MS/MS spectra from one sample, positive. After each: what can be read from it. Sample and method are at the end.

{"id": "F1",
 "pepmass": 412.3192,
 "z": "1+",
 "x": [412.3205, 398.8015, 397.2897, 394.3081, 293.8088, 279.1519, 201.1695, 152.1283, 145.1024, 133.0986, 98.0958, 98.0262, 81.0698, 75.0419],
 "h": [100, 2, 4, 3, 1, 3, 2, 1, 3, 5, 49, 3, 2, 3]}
Ion formula C27H42NO2+; adduct and structure open. This scan alone may not settle the call. Eluted at 1.6 min.
Fragment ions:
  81.0698 C6H9+
  98.0958 C6H12N+
  394.3081 C27H40NO+ loss of H2O
  412.3205 precursor

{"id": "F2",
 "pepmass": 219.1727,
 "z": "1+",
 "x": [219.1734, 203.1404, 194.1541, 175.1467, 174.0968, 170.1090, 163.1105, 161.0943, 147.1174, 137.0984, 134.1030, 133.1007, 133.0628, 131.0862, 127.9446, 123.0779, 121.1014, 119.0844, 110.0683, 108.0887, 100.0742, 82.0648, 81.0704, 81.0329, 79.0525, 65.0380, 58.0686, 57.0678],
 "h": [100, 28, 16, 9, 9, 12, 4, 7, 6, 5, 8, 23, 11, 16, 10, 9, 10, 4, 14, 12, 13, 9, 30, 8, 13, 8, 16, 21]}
Best ion formula, uncertain: C15H23O+. Eluted at 1.8 min.
Fragment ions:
  65.0380 C5H5+
  79.0525 C6H7+
  81.0329 C5H5O+
  81.0704 C6H9+
  119.0844 C9H11+
  121.1014 C9H13+ loss of C6H10O
  131.0862 C10H11+ loss of C5H12O
  133.0628 C9H9O+ loss of C6H14
  133.1007 C10H13+ loss of C5H10O
  147.1174 C11H15+ loss of C4H8O
  161.0943 C11H13O+ loss of C4H10
  163.1105 C11H15O+ loss of C4H8
  175.1467 C13H19+ loss of C2H4O
  203.1404 C14H19O+ loss of CH4
  219.1734 precursor
Candidates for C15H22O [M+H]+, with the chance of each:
  Nootkatone, C=C(C)C1CCC2=CC(=O)CC(C)C2(C)C1 0.10
  Solavetivone, C=C(C)C1CCC2(C1)C(C)=CC(=O)CC2C 0.03
  something else 0.87

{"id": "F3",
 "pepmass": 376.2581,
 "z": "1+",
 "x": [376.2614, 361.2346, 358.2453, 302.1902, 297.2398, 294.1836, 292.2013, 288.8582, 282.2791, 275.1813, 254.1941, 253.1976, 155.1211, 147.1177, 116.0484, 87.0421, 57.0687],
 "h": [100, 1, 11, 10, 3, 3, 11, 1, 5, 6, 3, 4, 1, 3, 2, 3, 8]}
[M+H]+ of C21H33N3O3; best candidate, uncertain: CC(C)(C)C(=O)Nc1cc(NC(=O)C(C)(C)C)cc(NC(=O)C(C)(C)C)c1. Eluted at 2.1 min.
Fragment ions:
  57.0687 C4H9+
  116.0484 C8H6N+
  147.1177 C11H15+
  292.2013 C16H26N3O2+ loss of C5H8O
  294.1836 C20H24NO+ loss of CH10N2O2
  358.2453 C21H32N3O2+ loss of H2O
  376.2614 precursor
Candidates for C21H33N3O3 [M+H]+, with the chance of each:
  CC(C)(C)C(=O)Nc1cc(NC(=O)C(C)(C)C)cc(NC(=O)C(C)(C)C)c1 0.56
  CC(C)(C)C(=O)Nc1ccc(NC(=O)C(C)(C)C)c(NC(=O)C(C)(C)C)c1 0.03
  something else 0.41

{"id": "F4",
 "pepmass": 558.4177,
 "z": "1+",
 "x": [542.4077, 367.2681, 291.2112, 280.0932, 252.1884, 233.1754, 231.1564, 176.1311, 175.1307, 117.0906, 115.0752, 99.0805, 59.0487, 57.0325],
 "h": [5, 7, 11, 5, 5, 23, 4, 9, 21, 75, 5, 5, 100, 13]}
Likely PPG (9), CC(O)COC(C)COC(C)COC(C)COC(C)COC(C)COC(C)COC(C)COC(C)CO (C27H56O10, [M+NH4]+). Eluted at 2.0 min.
Fragment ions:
  57.0325 C3H5O+
  59.0487 C3H7O+
  99.0805 C6H11O+
  115.0752 C6H11O2+
  117.0906 C6H13O2+
  175.1307 C9H19O3+
  233.1754 C12H25O4+
  291.2112 C22H27+
  367.2681 C18H39O7+
Candidates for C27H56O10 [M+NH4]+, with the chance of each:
  PPG (9), CC(O)COC(C)COC(C)COC(C)COC(C)COC(C)COC(C)COC(C)COC(C)CO 0.84
  something else 0.16

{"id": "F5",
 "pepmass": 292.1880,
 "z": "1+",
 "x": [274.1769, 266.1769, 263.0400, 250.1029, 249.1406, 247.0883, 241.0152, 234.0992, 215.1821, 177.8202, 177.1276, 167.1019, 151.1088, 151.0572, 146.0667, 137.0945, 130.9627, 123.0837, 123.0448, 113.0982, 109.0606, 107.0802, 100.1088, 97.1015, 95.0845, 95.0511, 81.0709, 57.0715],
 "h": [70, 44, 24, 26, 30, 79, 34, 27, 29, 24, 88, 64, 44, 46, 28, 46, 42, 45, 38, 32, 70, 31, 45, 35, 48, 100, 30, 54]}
Mass differences fit H2O to 274.1769. Fragments with one fitting formula: 107.0802 C3H11N2O2+, 97.1015 C7H13+, 81.0709 C6H9+. Eluted at 1.7 min.

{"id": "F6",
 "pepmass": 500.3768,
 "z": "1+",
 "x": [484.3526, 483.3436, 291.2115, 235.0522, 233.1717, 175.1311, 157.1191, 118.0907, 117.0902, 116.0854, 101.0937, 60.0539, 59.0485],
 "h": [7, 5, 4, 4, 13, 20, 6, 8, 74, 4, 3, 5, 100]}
[M+NH4]+ of C24H50O9; best candidate, uncertain: PPG (8), CC(O)COC(C)COC(C)COC(C)COC(C)COC(C)COC(C)COC(C)CO. Eluted at 1.8 min.
Fragment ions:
  59.0485 C3H7O+
  117.0902 C6H13O2+
  175.1311 C9H19O3+
  233.1717 C12H25O4+
Candidates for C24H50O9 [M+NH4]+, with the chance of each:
  PPG (8), CC(O)COC(C)COC(C)COC(C)COC(C)COC(C)COC(C)COC(C)CO 0.70
  CC(O)COC(C)COC(C)COC(C)COCC(C)OCC(C)OCC(C)OCC(C)O 0.06
  something else 0.24

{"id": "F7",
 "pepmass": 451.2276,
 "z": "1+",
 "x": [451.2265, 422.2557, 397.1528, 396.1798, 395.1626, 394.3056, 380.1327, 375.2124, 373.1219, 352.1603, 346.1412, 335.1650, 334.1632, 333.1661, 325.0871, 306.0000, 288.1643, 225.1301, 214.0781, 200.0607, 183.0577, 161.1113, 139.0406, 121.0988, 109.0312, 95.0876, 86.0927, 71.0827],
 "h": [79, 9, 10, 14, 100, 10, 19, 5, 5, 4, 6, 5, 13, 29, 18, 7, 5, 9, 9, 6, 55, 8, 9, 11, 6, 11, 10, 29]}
Likely formula C22H36O8 ([M+Na]+, ion C22H36NaO8+). This ion alone may not settle the call. Eluted at 1.8 min.
Fragment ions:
  325.0871 C13H18NaO8+
  395.1626 C18H28NaO8+ loss of C4H8
  451.2265 precursor

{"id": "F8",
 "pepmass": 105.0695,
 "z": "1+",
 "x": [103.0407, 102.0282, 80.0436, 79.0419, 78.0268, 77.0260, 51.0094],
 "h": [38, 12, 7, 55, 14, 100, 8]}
Best ion formula, uncertain: C8H9+. This scan alone may not settle the call. Eluted at 2.0 min.

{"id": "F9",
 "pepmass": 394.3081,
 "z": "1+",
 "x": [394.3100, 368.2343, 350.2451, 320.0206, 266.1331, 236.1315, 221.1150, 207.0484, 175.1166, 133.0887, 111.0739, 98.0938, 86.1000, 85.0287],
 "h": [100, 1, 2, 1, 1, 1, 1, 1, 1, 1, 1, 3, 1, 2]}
Best ion formula, uncertain: C27H40NO+. This scan alone may not settle the call. Eluted at 1.9 min.

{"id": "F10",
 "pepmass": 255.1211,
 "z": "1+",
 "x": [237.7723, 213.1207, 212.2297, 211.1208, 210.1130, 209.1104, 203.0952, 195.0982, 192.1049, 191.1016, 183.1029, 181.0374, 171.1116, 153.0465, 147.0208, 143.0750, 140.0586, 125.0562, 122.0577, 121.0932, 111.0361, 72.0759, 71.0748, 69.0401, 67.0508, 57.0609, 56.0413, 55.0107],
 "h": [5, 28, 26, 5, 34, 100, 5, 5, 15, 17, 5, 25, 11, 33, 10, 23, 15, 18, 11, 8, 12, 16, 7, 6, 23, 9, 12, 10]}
Best ion formula, uncertain: C13H19O5+. This scan alone may not settle the call. Much of the strong signal is not assigned to this ion. Eluted at 2.1 min.

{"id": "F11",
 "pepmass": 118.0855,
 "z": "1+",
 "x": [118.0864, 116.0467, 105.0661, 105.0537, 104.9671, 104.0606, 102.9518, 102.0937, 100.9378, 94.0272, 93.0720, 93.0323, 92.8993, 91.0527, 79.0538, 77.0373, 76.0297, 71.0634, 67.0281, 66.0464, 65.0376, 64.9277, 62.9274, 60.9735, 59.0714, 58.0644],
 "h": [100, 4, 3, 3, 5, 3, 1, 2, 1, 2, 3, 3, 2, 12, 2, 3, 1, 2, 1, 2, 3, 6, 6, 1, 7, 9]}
Best ion formula, uncertain: C5H12NO2+. Eluted at 1.8 min.

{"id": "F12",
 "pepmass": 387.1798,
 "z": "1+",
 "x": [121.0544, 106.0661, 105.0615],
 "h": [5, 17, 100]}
Ion formula C22H27O6+; adduct and structure open. This scan alone may not settle the call. Much of the strong signal is not assigned to this ion. Eluted at 2.0 min.

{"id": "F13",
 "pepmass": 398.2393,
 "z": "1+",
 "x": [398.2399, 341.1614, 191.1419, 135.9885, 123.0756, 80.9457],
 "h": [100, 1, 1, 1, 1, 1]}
Likely formula C21H33N3O3 ([M+Na]+, ion C21H33N3NaO3+). This ion alone may not settle the call. Eluted at 2.1 min.
Fragment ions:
  123.0756 C3H11N2O3+
  398.2399 precursor

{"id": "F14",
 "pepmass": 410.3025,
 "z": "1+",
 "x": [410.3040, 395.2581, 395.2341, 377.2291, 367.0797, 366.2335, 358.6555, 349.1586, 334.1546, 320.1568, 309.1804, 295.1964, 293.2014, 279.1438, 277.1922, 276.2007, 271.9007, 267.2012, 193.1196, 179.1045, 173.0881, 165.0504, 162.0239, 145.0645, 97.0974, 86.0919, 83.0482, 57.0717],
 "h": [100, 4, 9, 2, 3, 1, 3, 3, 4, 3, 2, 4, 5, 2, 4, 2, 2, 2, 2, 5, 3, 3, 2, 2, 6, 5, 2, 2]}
Best ion formula, uncertain: C27H40NO2+. This scan alone may not settle the call. Eluted at 1.8 min.

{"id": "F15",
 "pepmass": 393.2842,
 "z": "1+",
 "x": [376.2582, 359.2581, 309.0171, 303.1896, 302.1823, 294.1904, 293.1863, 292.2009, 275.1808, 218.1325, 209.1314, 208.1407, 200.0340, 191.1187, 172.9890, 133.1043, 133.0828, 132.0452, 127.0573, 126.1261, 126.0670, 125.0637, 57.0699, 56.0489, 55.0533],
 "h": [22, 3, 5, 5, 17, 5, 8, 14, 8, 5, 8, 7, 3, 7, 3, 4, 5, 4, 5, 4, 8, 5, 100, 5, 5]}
[M+NH4]+ of C21H33N3O3; best candidate, uncertain: CC(C)(C)C(=O)Nc1cc(NC(=O)C(C)(C)C)cc(NC(=O)C(C)(C)C)c1. Eluted at 2.1 min.
Fragment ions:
  55.0533 C4H7+
  56.0489 C3H6N+
  57.0699 C4H9+
  191.1187 C11H15N2O+
  209.1314 C16H17+
  292.2009 C16H26N3O2+
  293.1863 C16H25N2O3+
  376.2582 C21H34N3O3+ loss of NH3
Candidates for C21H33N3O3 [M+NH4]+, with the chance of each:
  CC(C)(C)C(=O)Nc1cc(NC(=O)C(C)(C)C)cc(NC(=O)C(C)(C)C)c1 0.67
  CC(C)(C)C(=O)Nc1cccc(NC(=O)C(C)(C)C)c1NC(=O)C(C)(C)C 0.04
  something else 0.29

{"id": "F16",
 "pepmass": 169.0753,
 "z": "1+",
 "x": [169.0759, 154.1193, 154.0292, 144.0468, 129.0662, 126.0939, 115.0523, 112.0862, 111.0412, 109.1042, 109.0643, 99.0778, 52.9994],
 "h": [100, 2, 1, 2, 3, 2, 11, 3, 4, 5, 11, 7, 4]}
Ion formula C11H9N2+; adduct and structure open. This scan alone may not settle the call. Eluted at 1.6 min.

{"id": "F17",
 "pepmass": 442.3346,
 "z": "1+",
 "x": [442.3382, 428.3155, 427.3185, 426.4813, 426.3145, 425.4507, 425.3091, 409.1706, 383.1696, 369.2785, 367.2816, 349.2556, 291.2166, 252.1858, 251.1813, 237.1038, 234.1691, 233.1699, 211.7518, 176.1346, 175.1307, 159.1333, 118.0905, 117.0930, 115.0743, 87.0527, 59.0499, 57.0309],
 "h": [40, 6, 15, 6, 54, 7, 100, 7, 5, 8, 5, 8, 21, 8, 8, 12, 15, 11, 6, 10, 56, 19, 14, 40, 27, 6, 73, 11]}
Likely PPG (7), CC(O)COC(C)COC(C)COC(C)COC(C)COC(C)COC(C)CO (C21H44O8, [M+NH4]+). Eluted at 1.7 min.
Fragment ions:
  59.0499 C3H7O+
  115.0743 C6H11O2+
  175.1307 C9H19O3+
  234.1691 C11H24NO4+
  349.2556 C18H37O6+ loss of C3H11NO2
  425.3091 C21H45O8+ loss of NH3
  442.3382 precursor
Candidates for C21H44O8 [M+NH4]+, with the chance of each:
  PPG (7), CC(O)COC(C)COC(C)COC(C)COC(C)COC(C)COC(C)CO 0.83
  something else 0.17

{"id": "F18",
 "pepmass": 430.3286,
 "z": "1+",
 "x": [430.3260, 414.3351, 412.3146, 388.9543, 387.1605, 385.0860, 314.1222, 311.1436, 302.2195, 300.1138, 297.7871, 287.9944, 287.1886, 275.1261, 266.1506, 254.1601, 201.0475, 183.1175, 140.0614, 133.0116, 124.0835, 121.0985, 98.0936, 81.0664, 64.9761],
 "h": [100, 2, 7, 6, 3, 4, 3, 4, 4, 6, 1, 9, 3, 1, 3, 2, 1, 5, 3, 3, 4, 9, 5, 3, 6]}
Best ion formula, uncertain: C27H44NO3+. This scan alone may not settle the call. Eluted at 1.6 min.

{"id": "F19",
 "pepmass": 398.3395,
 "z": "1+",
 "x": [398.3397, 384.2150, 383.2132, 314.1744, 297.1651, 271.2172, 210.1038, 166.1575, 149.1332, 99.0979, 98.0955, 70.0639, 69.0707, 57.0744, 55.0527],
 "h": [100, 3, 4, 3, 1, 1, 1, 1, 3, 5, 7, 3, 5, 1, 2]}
[M+H]+ of C27H43NO; best candidate, uncertain: Solanidine, CC1CCC2C(C)C3C(CC4C5CC=C6CC(O)CCC6(C)C5CCC43C)N2C1. This scan alone may not settle the call. Eluted at 2.1 min.
Fragment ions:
  55.0527 C4H7+
  69.0707 C5H9+
  70.0639 C4H8N+
  98.0955 C6H12N+
  149.1332 C11H17+
  166.1575 C11H20N+
  398.3397 precursor
Candidates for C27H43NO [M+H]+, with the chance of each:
  Solanidine, CC1CCC2C(C)C3C(CC4C5CC=C6CC(O)CCC6(C)C5CCC43C)N2C1 0.67
  CC1CCC2C(C)C3C(CC4C5CCC6=CC(O)CCC6(C)C5CCC43C)N2C1 0.13
  something else 0.20

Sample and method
Species: Antarctic bacteria
Acquired on: Agilent QTOF
Treatment: sodium nitroprusside (SNP)
Study: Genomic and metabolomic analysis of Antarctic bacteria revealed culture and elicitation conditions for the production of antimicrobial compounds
